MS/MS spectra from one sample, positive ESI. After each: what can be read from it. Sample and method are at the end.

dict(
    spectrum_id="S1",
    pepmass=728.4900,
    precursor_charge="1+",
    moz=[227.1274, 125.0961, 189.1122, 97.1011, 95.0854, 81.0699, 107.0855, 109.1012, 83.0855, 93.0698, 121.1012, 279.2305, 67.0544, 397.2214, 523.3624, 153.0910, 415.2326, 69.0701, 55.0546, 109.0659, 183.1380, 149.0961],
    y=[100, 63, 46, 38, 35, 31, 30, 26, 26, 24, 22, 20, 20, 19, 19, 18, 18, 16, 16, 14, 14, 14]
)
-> Ion formula probably C39H70NO11+. Retention time: 5.5 min.
Fragment ions: 55.0546 C4H7+; 67.0544 C5H7+; 69.0701 C5H9+; 81.0699 C6H9+; 83.0855 C6H11+; 93.0698 C7H9+; 95.0854 C7H11+; 97.1011 C7H13+; 107.0855 C8H11+; 109.0659 C7H9O+; 109.1012 C8H13+; 183.1380 C11H19O2+; 189.1122 C9H17O4+; 227.1274 C12H19O4+; 279.2305 C18H31O2+; 397.2214 C21H33O7+; 415.2326 C21H35O8+; 523.3624 C30H51O7+

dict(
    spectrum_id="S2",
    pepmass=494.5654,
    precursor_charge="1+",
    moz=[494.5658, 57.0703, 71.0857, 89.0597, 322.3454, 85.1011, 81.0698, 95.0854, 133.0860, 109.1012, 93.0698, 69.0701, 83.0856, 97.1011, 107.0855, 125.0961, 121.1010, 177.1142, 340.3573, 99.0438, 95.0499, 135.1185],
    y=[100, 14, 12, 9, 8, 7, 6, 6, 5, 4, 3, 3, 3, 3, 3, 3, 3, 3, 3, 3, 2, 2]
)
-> Ion formula probably C34H72N+. Retention time: 5.5 min.

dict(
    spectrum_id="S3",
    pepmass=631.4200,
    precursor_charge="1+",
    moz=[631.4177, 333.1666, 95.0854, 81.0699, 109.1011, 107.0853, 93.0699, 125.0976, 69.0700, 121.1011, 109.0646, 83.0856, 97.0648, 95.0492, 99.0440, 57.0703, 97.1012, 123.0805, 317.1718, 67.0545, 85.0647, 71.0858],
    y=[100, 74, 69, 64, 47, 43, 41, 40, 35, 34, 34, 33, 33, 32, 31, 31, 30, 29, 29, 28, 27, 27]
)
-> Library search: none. No confident formula. By mass alone: 109.1011 C8H13+, 107.0853 C8H11+, 97.1012 C7H13+, 95.0854 C7H11+, 93.0699 C7H9+, 83.0856 C6H11+, 81.0699 C6H9+, 71.0858 C5H11+, 69.0700 C5H9+, 67.0545 C5H7+, 57.0703 C4H9+. Retention time: 5.5 min.

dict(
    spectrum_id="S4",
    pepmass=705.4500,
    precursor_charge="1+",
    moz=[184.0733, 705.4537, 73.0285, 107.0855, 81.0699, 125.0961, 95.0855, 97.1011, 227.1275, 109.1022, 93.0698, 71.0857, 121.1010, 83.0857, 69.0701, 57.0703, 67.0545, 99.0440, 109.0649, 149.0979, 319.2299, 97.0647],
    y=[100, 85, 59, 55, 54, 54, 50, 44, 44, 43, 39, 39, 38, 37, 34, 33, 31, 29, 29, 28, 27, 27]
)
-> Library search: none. Candidate ion formulas, none certain: C47H61O5+, score 0.16. By mass alone: 109.1022 C8H13+, 107.0855 C8H11+, 97.1011 C7H13+, 95.0855 C7H11+, 93.0698 C7H9+, 83.0857 C6H11+, 81.0699 C6H9+, 73.0285 C3H5O2+, 71.0857 C5H11+, 69.0701 C5H9+, 67.0545 C5H7+, 57.0703 C4H9+. Retention time: 5.5 min.

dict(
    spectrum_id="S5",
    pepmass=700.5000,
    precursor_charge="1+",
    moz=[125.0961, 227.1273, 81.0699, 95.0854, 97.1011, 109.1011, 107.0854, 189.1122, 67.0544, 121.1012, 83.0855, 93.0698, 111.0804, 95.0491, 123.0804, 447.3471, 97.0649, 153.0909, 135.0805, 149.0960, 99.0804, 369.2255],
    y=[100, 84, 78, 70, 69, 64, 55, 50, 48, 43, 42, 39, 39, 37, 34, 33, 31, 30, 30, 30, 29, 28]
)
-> Ion formula probably C38H70NO10+. Retention time: 5.5 min.
Fragment ions: 67.0544 C5H7+; 81.0699 C6H9+; 83.0855 C6H11+; 93.0698 C7H9+; 95.0491 C6H7O+; 95.0854 C7H11+; 97.0649 C6H9O+; 97.1011 C7H13+; 99.0804 C6H11O+; 107.0854 C8H11+; 109.1011 C8H13+; 111.0804 C7H11O+; 189.1122 C9H17O4+; 227.1273 C12H19O4+; 369.2255 C20H33O6+; 447.3471 C28H47O4+

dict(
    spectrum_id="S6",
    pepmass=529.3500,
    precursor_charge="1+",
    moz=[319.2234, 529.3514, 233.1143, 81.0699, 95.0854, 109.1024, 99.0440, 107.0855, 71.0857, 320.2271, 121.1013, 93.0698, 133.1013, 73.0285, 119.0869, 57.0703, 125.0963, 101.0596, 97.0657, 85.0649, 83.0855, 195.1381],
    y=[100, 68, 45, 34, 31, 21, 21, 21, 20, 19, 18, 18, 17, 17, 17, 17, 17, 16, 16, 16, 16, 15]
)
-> Ion C30H50NaO6+, likely [M+Na]+ of C30H50O6; structure open. (p = 0.77). Retention time: 5.6 min.
Fragment ions: 57.0703 C4H9+; 71.0857 C5H11+; 73.0285 C3H5O2+; 81.0699 C6H9+; 83.0855 C6H11+; 85.0649 C5H9O+; 93.0698 C7H9+; 95.0854 C7H11+; 97.0657 C6H9O+; 99.0440 C5H7O2+; 101.0596 C5H9O2+; 107.0855 C8H11+; 195.1381 C12H19O2+; 233.1143 C12H18NaO3+; 319.2234 C18H32NaO3+; 529.3514 C30H50NaO6+ (precursor)

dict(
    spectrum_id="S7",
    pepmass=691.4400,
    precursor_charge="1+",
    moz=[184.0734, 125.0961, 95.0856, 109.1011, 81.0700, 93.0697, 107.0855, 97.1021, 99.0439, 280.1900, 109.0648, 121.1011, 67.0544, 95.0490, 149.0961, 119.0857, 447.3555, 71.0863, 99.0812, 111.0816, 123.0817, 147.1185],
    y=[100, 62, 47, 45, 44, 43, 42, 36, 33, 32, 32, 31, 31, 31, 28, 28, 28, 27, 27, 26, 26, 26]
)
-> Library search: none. Candidate ion formulas, none certain: C39H63O10+, score 0.23. By mass alone: 119.0857 C9H11+, 111.0816 C7H11O+, 109.1011 C8H13+, 107.0855 C8H11+, 99.0812 C6H11O+, 97.1021 C7H13+, 95.0856 C7H11+, 93.0697 C7H9+, 81.0700 C6H9+, 71.0863 C5H11+, 67.0544 C5H7+. Retention time: 5.6 min.

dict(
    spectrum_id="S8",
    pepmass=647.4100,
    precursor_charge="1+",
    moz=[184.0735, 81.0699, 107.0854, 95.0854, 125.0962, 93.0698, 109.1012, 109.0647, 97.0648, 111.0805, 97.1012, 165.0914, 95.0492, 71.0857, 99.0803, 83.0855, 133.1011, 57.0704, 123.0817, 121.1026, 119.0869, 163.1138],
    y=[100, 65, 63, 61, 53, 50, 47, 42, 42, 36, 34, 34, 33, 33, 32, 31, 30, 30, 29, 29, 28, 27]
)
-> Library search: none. Candidate ion formulas, none certain: C44H55O4+, score 0.17. By mass alone: 109.1012 C8H13+, 107.0854 C8H11+, 97.1012 C7H13+, 95.0854 C7H11+, 93.0698 C7H9+, 83.0855 C6H11+, 81.0699 C6H9+, 71.0857 C5H11+, 57.0704 C4H9+. Retention time: 5.6 min.

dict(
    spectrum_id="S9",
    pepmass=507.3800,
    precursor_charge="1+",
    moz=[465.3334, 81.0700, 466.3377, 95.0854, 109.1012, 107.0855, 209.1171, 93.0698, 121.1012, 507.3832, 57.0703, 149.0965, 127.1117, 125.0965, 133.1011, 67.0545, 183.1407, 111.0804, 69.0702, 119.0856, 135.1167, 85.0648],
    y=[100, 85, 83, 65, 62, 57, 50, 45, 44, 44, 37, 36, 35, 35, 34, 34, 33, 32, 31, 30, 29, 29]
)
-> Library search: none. Candidate ion formulas, none certain: C29H51N2O5+, score 0.24. Mass differences fit C3H6 to 465.3334. By mass alone: 135.1167 C10H15+, 119.0856 C9H11+, 109.1012 C8H13+, 107.0855 C8H11+, 95.0854 C7H11+, 93.0698 C7H9+, 81.0700 C6H9+, 69.0702 C5H9+, 67.0545 C5H7+, 57.0703 C4H9+. Retention time: 5.6 min.

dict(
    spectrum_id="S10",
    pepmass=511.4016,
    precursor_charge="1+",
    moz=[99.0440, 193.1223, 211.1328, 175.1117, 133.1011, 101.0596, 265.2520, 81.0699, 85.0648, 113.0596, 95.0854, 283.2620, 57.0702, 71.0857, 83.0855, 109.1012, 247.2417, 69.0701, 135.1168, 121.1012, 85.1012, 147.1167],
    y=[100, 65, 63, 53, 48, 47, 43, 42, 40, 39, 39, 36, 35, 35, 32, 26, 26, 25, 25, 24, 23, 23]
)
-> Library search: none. Candidate ion formulas, none certain: C30H55O6+, score 0.27. By mass alone: 147.1167 C11H15+, 135.1168 C10H15+, 109.1012 C8H13+, 95.0854 C7H11+, 85.1012 C6H13+, 83.0855 C6H11+, 81.0699 C6H9+, 71.0857 C5H11+, 69.0701 C5H9+, 57.0702 C4H9+. Retention time: 5.6 min.

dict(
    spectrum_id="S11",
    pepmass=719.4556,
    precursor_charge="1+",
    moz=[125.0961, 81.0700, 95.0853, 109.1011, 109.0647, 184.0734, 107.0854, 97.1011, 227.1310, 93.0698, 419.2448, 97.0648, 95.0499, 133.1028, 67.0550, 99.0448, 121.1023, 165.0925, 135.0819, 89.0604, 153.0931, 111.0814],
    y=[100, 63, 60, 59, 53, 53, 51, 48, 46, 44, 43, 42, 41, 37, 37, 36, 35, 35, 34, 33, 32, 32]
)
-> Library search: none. No confident formula. By mass alone: 111.0814 C7H11O+, 109.1011 C8H13+, 107.0854 C8H11+, 99.0448 C5H7O2+, 97.1011 C7H13+, 95.0853 C7H11+, 95.0499 C6H7O+, 93.0698 C7H9+, 89.0604 C4H9O2+, 81.0700 C6H9+, 67.0550 C5H7+. Retention time: 5.6 min.

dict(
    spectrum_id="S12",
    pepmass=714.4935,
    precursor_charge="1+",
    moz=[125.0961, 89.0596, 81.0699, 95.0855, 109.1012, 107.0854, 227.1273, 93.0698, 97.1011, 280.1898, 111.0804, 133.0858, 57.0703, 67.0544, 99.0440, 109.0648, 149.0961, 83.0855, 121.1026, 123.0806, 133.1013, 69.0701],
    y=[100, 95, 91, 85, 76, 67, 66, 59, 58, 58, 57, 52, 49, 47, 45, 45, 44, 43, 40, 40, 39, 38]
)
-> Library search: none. No confident formula. By mass alone: 109.1012 C8H13+, 107.0854 C8H11+, 97.1011 C7H13+, 95.0855 C7H11+, 93.0698 C7H9+, 89.0596 C4H9O2+, 83.0855 C6H11+, 81.0699 C6H9+, 69.0701 C5H9+, 67.0544 C5H7+, 57.0703 C4H9+. Retention time: 5.6 min.

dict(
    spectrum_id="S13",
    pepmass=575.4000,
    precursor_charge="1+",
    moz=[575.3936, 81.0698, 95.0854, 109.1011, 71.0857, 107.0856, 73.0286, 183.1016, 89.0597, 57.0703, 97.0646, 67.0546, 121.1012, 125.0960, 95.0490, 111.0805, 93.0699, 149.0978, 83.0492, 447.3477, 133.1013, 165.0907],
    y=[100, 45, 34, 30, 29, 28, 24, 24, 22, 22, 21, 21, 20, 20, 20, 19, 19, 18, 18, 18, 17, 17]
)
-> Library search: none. Candidate ion formulas, none certain: C28H55N4O8+, score 0.11. By mass alone: 109.1011 C8H13+, 107.0856 C8H11+, 95.0854 C7H11+, 93.0699 C7H9+, 89.0597 C4H9O2+, 81.0698 C6H9+, 73.0286 C3H5O2+, 71.0857 C5H11+, 67.0546 C5H7+, 57.0703 C4H9+. Retention time: 5.6 min.

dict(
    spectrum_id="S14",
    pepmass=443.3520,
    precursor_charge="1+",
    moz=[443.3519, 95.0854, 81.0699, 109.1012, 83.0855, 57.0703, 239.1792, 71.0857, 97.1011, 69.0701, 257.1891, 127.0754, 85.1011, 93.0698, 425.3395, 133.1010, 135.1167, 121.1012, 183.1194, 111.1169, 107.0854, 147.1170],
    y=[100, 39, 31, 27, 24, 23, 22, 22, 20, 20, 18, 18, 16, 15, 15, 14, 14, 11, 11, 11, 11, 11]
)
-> The ion is C29H47O3+. This scan alone may not settle the call. (p = 0.94). Retention time: 5.6 min.
Fragment ions: 57.0703 C4H9+; 69.0701 C5H9+; 71.0857 C5H11+; 81.0699 C6H9+; 83.0855 C6H11+; 85.1011 C6H13+; 93.0698 C7H9+; 95.0854 C7H11+; 97.1011 C7H13+; 107.0854 C8H11+; 109.1012 C8H13+; 111.1169 C8H15+; 127.0754 C7H11O2+; 135.1167 C10H15+; 147.1170 C11H15+; 239.1792 C18H23+; 257.1891 C18H25O+; 425.3395 C29H45O2+ (loss of H2O); 443.3519 C29H47O3+ (precursor)

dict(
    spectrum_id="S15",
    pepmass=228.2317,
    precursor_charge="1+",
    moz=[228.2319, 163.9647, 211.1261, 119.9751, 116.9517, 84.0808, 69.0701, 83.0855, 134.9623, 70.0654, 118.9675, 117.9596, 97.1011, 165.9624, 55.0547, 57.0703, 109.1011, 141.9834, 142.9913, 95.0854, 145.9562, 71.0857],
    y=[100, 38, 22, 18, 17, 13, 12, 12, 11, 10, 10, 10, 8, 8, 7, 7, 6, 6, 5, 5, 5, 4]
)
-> Ion C14H30NO+, likely [M+H]+ of C14H29NO; structure open. Retention time: 5.6 min.

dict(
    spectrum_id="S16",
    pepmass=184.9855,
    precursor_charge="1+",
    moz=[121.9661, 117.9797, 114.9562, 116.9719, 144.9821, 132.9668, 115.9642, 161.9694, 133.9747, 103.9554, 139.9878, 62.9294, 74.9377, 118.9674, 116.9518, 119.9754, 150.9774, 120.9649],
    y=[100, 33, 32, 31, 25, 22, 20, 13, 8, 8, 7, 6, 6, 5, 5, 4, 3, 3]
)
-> Likely inorganic or metal-containing ion. (p = 0.80). Retention time: 5.6 min.

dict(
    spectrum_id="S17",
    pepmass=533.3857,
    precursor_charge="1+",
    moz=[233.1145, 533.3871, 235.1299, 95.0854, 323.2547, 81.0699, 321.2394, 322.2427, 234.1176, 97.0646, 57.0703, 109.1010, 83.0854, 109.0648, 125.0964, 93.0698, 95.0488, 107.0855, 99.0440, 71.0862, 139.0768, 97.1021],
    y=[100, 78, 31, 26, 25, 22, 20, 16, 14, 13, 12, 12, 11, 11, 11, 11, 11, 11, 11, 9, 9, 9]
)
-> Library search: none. No confident formula. By mass alone: 109.1010 C8H13+, 107.0855 C8H11+, 97.1021 C7H13+, 95.0854 C7H11+, 93.0698 C7H9+, 83.0854 C6H11+, 81.0699 C6H9+, 71.0862 C5H11+, 57.0703 C4H9+. Retention time: 5.6 min.

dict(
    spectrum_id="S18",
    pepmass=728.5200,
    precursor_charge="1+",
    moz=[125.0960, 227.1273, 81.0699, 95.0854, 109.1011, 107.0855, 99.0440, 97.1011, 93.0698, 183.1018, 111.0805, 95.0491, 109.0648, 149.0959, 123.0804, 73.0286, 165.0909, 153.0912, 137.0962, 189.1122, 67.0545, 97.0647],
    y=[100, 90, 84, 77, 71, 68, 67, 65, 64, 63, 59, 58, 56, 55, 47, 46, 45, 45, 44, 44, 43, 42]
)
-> Probably PC 30:0, C38H76NO8P, as [M+Na]+. Another ion of the same compound would help confirm this. (p = 0.73). Retention time: 5.6 min.
Fragment ions: 67.0545 C5H7+; 73.0286 C3H5O2+; 81.0699 C6H9+; 93.0698 C7H9+; 95.0491 C6H7O+; 95.0854 C7H11+; 97.0647 C6H9O+; 97.1011 C7H13+; 99.0440 C5H7O2+; 107.0855 C8H11+; 109.0648 C7H9O+; 109.1011 C8H13+; 111.0805 C7H11O+; 137.0962 C9H13O+; 165.0909 C10H13O2+; 183.1018 C10H15O3+; 189.1122 C9H17O4+; 227.1273 C12H19O4+

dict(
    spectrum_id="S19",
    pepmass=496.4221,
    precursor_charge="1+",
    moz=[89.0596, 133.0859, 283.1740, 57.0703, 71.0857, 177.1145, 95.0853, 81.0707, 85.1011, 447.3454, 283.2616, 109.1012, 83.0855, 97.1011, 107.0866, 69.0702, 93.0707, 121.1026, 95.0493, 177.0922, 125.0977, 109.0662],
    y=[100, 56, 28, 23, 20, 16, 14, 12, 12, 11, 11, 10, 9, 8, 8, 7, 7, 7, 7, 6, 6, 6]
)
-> Ion C26H58NO7+, likely [M+NH4]+ of C26H54O7; structure open. This scan alone may not settle the call. (p = 0.87). Retention time: 5.6 min.
Structure candidates for C26H54O7 [M+NH4]+, most likely first: 3,6,9,12,15,18-Hexaoxadotriacontan-1-ol, CCCCCCCCCCCCCCOCCOCCOCCOCCOCCOCCO 0.30; CCCCCCCCCCCCC(C)OCCOCCOCCOCCOCCOCCO (in silico) 0.06; not listed 0.64
Fragment ions: 57.0703 C4H9+; 69.0702 C5H9+; 71.0857 C5H11+; 81.0707 C6H9+; 83.0855 C6H11+; 85.1011 C6H13+; 93.0707 C7H9+; 95.0493 C6H7O+; 95.0853 C7H11+; 97.1011 C7H13+; 107.0866 C8H11+; 109.1012 C8H13+; 177.0922 C11H13O2+; 283.1740 C12H27O7+

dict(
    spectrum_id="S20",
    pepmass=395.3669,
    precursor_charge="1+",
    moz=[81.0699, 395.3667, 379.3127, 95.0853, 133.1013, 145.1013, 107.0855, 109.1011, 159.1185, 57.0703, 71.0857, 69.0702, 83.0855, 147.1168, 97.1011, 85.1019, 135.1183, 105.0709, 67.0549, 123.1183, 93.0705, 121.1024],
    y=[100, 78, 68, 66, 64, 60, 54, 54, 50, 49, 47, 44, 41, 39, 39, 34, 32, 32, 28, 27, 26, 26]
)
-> Ion C29H47+, likely [M+H-2H2O]+ of C29H50O2; structure open. Likely class: Steroids and steroid derivatives. (p = 0.83). Retention time: 5.6 min.
Fragment ions: 57.0703 C4H9+; 67.0549 C5H7+; 69.0702 C5H9+; 71.0857 C5H11+; 81.0699 C6H9+; 83.0855 C6H11+; 85.1019 C6H13+; 93.0705 C7H9+; 95.0853 C7H11+; 97.1011 C7H13+; 105.0709 C8H9+; 107.0855 C8H11+; 109.1011 C8H13+; 145.1013 C11H13+; 147.1168 C11H15+; 395.3667 C29H47+ (precursor)

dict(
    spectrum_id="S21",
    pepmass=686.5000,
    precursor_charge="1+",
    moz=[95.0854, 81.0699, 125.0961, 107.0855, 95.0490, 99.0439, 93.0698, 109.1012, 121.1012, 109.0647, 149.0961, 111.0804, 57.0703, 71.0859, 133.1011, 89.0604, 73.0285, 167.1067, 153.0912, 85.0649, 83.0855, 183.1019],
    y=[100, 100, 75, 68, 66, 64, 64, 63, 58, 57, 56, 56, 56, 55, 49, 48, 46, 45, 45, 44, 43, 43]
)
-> The ion is C34H72NO12+. Likely class: Carboxylic acids and derivatives. This scan alone may not settle the call. (p = 0.97). Retention time: 5.6 min.
Fragment ions: 57.0703 C4H9+; 71.0859 C5H11+; 73.0285 C3H5O2+; 81.0699 C6H9+; 83.0855 C6H11+; 85.0649 C5H9O+; 89.0604 C4H9O2+; 93.0698 C7H9+; 95.0490 C6H7O+; 95.0854 C7H11+; 99.0439 C5H7O2+; 107.0855 C8H11+; 109.0647 C7H9O+; 109.1012 C8H13+; 111.0804 C7H11O+; 167.1067 C10H15O2+; 183.1019 C10H15O3+

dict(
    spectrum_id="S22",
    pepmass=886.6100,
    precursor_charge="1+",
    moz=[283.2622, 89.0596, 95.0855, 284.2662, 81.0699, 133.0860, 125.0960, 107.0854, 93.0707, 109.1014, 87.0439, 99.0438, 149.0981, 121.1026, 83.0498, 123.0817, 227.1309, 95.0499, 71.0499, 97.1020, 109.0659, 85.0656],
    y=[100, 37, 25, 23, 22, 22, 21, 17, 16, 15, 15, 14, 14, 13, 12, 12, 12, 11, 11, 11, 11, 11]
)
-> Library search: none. No confident formula. By mass alone: 109.1014 C8H13+, 109.0659 C7H9O+, 107.0854 C8H11+, 97.1020 C7H13+, 95.0855 C7H11+, 95.0499 C6H7O+, 93.0707 C7H9+, 89.0596 C4H9O2+, 87.0439 C4H7O2+, 85.0656 C5H9O+, 83.0498 C5H7O+, 81.0699 C6H9+, 71.0499 C4H7O+. Retention time: 5.6 min.

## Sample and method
Species: Homo sapiens
Mass spectrometer: Q Exactive
Preparation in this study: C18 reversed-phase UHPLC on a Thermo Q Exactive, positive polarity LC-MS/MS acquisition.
Method: C18 RP-UHPLC, positive mode, Q Exactive
Material: feces
Data set: ONR HumanStudy
